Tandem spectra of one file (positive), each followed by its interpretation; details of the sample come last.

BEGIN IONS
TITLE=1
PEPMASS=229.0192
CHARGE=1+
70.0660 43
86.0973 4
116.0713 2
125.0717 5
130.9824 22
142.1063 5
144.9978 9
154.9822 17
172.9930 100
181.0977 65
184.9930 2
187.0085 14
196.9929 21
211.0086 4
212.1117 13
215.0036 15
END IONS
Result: Losses from the precursor: CH4O to 196.9929, C2H2O to 187.0085. tR 71 s.

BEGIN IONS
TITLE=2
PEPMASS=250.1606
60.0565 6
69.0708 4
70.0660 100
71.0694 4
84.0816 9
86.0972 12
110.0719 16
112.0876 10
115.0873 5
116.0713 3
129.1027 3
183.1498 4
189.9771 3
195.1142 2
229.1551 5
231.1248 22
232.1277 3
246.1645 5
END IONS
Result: Small ions: 86.0972 C5H12N+. tR 71 s.

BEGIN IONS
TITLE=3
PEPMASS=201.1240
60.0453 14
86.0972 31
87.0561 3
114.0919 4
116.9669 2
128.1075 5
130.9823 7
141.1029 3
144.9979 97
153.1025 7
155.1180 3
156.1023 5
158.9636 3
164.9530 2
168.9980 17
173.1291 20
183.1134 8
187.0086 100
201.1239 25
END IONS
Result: Ion formula probably C9H17N2O3+. This spectrum alone may not be enough to confirm it. Some main peaks are unassigned, so the spectrum may be mixed. tR 76 s.

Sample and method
Species: Pseudomonas frederiksbergensis
MS platform: Q Exactive
Preparation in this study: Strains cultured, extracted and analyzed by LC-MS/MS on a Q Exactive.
Study design: Soil bacterial isolates from a citizen-science antibiotic discovery project were grown and extracted for LC-MS/MS. The dataset was used to mine non-ribosomal peptides by matching spectra to genomes. Runs are one per strain plus blanks or controls, with no treatment groups.
Sample metadata: strain: OS210
Dataset: Tiny Earth JGI strains Batch 1
